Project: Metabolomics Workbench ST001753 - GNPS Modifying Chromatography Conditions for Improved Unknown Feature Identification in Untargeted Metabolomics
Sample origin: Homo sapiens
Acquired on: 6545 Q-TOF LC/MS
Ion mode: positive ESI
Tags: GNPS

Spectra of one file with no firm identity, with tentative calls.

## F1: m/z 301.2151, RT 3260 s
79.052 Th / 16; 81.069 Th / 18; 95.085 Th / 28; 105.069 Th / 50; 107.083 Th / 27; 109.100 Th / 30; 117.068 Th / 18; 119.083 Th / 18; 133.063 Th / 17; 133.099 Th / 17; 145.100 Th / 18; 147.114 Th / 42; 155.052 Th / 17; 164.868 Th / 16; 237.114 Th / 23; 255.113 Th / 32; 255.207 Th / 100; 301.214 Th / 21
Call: Unassigned.

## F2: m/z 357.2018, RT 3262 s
43.017 Th / 10 [C2H3O+]; 60.080 Th / 16 [C3H10N+]; 85.028 Th / 100 [C4H5O2+]; 86.032 Th / 25; 97.101 Th / 5 [C7H13+]; 126.062 Th / 6; 137.059 Th / 5 [C8H9O2+]; 144.101 Th / 7 [C7H14NO2+]; 145.105 Th / 10; 217.087 Th / 7; 217.120 Th / 5; 220.888 Th / 7; 295.077 Th / 5; 296.207 Th / 5; 298.208 Th / 9; 312.298 Th / 6; 339.189 Th / 10; 357.199 Th / 38 [precursor]
Call: Likely formula C17H28N2O6 ([M+H]+, ion C17H29N2O6+).

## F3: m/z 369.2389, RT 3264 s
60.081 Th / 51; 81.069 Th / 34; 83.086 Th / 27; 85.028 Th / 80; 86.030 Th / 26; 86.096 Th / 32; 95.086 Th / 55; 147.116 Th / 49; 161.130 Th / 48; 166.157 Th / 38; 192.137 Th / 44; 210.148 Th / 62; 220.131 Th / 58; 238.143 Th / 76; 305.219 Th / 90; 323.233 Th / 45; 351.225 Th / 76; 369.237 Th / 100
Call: Neutral losses: CH2O2 to 323.233. Low-mass fragments fit 147.116 C11H15+, 95.086 C7H11+, 85.028 C4H5O2+, 83.086 C6H11+, 60.081 C3H10N+. Possible markers: 85.028 (the acylcarnitine marker).

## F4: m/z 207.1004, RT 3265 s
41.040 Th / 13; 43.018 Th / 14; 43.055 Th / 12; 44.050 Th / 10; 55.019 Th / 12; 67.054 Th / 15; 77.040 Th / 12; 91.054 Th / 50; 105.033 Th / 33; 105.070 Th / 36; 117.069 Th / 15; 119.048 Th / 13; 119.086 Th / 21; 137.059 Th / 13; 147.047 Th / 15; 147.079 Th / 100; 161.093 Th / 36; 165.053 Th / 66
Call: Neutral losses: C3H6 to 165.053, C2H4O2 to 147.079. Low-mass fragments fit 119.086 C9H11+, 105.070 C8H9+, 105.033 C7H5O+, 91.054 C7H7+, 67.054 C5H7+, 43.018 C2H3O+. Possible markers: 105.033 (benzoyl), 91.054 (benzyl or tropylium).

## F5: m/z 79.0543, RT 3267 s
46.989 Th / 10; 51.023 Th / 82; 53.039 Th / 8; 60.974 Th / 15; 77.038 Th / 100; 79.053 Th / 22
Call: Best ion formula, uncertain: C6H7+.

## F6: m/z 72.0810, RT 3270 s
42.035 Th / 47 [C2H4N+ (C2H6 lost)]; 44.050 Th / 100 [C2H6N+ (C2H4 lost)]; 53.038 Th / 10; 55.054 Th / 32 [C4H7+ (NH3 lost)]; 55.934 Th / 18; 55.957 Th / 22; 56.051 Th / 5; 57.058 Th / 42; 72.082 Th / 21 [precursor]
Call: Best ion formula, uncertain: C4H10N+. This spectrum alone may not be enough to confirm it.

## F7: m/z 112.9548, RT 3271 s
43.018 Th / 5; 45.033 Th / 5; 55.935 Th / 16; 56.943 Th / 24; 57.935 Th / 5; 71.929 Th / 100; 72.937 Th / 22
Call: Reads as inorganic or metal-containing ion.

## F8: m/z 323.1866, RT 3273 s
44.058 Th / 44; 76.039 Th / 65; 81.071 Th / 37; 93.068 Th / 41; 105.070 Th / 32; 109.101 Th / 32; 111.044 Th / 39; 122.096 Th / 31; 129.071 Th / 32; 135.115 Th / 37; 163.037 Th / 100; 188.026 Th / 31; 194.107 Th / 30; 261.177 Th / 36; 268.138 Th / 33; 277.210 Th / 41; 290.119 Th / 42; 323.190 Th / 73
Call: Low-mass fragments fit 111.044 C6H7O2+, 109.101 C8H13+, 105.070 C8H9+, 76.039 C2H6NO2+.

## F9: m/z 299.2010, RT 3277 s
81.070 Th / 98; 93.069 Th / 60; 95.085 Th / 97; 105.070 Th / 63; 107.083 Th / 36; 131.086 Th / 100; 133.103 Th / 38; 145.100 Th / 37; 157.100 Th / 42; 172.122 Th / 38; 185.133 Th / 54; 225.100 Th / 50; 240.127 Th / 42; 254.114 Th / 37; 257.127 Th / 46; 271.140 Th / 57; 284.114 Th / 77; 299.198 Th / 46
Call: Best ion formula, uncertain: C20H27O2+.

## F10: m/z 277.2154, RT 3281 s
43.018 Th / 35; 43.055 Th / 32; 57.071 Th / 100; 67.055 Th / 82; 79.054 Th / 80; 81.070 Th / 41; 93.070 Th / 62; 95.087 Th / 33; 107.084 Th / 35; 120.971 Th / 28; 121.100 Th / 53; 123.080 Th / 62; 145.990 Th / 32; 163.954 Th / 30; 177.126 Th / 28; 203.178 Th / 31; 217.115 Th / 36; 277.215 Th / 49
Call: Best ion formula, uncertain: C18H29O2+.

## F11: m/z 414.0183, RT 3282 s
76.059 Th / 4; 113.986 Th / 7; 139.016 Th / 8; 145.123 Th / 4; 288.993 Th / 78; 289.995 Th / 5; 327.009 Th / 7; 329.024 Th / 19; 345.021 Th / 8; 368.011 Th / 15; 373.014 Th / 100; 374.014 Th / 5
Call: Neutral losses: CH2O2 to 368.011. Candidate ion formulas, none certain: C11H13ClN3O12+ (65% of fragment height).

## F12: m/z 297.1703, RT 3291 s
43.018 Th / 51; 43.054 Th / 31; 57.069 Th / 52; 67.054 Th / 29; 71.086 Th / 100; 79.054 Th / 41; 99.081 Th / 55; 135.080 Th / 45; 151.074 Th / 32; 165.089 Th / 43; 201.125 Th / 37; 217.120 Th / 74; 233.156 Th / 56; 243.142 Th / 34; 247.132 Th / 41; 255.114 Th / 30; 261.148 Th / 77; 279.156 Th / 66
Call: Neutral losses: 2 H2O to 261.148. Low-mass fragments fit 135.080 C9H11O+, 99.081 C6H11O+, 79.054 C6H7+, 67.054 C5H7+, 57.069 C4H9+, 43.054 C3H7+, 43.018 C2H3O+.

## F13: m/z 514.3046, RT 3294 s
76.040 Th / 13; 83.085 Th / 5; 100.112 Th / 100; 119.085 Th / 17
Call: Low-mass fragments fit 119.085 C9H11+, 100.112 C6H14N+.

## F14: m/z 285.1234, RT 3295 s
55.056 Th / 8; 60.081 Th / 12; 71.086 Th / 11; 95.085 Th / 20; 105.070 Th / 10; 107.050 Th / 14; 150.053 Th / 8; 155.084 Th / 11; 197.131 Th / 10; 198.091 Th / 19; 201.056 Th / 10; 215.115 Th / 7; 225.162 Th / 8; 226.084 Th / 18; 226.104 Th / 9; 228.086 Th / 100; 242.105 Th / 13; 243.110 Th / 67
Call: Best ion formula, uncertain: C16H17N2O3+. Some main peaks are unassigned, so the spectrum may be mixed.

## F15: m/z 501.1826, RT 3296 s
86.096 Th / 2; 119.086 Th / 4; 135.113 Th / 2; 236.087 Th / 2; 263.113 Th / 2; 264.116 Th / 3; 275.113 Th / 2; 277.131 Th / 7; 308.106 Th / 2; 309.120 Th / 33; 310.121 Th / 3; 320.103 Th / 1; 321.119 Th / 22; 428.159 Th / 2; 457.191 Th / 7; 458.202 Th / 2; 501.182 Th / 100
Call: Neutral losses: C6H12O6 to 321.119. Low-mass fragments fit 135.113 C5H15N2O2+, 86.096 C5H12N+.

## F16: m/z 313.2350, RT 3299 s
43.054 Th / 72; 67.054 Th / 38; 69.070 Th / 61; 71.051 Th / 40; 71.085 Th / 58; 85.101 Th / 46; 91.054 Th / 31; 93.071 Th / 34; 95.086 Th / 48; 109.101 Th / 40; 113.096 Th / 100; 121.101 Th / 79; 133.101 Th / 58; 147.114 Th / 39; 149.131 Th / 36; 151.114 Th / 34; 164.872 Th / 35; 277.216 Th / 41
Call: Low-mass fragments fit 113.096 C7H13O+, 109.101 C8H13+, 95.086 C7H11+, 91.054 C7H7+, 85.101 C6H13+, 71.085 C5H11+, 69.070 C5H9+, 67.054 C5H7+, 43.054 C3H7+. Possible markers: 91.054 (benzyl or tropylium).

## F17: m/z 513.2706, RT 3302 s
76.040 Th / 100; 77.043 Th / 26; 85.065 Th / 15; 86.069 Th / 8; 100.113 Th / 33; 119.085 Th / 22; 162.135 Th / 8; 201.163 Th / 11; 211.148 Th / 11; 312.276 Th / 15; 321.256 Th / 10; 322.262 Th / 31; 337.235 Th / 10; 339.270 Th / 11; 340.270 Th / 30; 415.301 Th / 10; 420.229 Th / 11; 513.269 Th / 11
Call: Low-mass fragments fit 119.085 C9H11+, 85.065 C5H9O+, 76.040 C2H6NO2+.

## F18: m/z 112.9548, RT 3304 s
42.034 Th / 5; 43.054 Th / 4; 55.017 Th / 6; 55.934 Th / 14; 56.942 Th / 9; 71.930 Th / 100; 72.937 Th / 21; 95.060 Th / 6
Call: Reads as inorganic or metal-containing ion.

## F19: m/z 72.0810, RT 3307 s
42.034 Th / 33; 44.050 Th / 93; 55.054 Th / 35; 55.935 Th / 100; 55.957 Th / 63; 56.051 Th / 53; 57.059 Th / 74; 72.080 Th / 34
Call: Best ion formula, uncertain: C4H10N+. This spectrum alone may not be enough to confirm it.

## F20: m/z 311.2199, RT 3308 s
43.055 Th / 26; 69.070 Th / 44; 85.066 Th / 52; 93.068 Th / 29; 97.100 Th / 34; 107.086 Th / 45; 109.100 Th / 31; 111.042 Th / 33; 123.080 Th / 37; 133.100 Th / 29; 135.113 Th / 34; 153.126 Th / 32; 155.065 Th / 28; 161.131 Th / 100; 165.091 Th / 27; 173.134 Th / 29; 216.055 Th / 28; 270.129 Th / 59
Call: Low-mass fragments fit 165.091 C10H13O2+, 123.080 C8H11O+, 43.055 C3H7+.

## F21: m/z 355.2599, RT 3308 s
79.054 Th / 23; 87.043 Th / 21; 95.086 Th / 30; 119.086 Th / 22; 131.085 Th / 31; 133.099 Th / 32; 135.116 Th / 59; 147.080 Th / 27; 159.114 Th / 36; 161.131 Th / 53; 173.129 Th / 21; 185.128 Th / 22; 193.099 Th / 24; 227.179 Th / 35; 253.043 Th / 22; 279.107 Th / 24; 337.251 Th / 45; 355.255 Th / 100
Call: Low-mass fragments fit 147.080 C10H11O+, 119.086 C9H11+, 87.043 C4H7O2+.

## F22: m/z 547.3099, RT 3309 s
86.095 Th / 6; 146.982 Th / 14; 158.076 Th / 6; 161.130 Th / 6; 163.112 Th / 7 [C11H15O+]; 206.053 Th / 100 [C7H9N3NaO3+]; 207.057 Th / 5; 299.127 Th / 6; 339.213 Th / 5; 353.123 Th / 5; 364.242 Th / 21; 371.225 Th / 7 [C15H32N4NaO5+ (C11H12O2 lost)]; 414.298 Th / 52 [C24H41NNaO3+ (C2H3N3O4 lost)]; 415.301 Th / 9; 432.303 Th / 8; 479.209 Th / 5; 488.236 Th / 13 [C23H35N3NaO7+ (C3H9N lost)]; 547.309 Th / 23 [precursor]
Call: Best ion formula, uncertain: C26H44N4NaO7+.

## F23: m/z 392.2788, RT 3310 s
79.055 Th / 11; 81.069 Th / 14 [C6H9+]; 85.028 Th / 100 [C4H5O2+]; 95.085 Th / 31 [C7H11+]; 97.099 Th / 9; 105.068 Th / 13; 110.102 Th / 8; 119.085 Th / 18 [C9H11+]; 123.042 Th / 9; 133.102 Th / 19; 157.047 Th / 10; 159.117 Th / 13 [C12H15+]; 252.103 Th / 9; 258.067 Th / 8; 277.192 Th / 13; 330.176 Th / 9; 361.112 Th / 9; 392.278 Th / 75 [precursor]
Call: Best ion formula, uncertain: C23H38NO4+.

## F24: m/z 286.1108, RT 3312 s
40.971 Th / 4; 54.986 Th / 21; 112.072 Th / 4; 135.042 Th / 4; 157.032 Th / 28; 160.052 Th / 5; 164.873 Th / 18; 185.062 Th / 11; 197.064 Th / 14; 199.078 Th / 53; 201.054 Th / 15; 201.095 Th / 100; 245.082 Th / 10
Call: Candidate ion formulas, none certain: C13H20NO4S+ (45% of fragment height).

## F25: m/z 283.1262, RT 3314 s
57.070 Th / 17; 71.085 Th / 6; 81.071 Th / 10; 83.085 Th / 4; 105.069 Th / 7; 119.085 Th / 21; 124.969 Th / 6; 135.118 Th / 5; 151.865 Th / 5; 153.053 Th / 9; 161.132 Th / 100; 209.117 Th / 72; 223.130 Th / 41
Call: Low-mass fragments fit 71.085 C5H11+, 57.070 C4H9+.
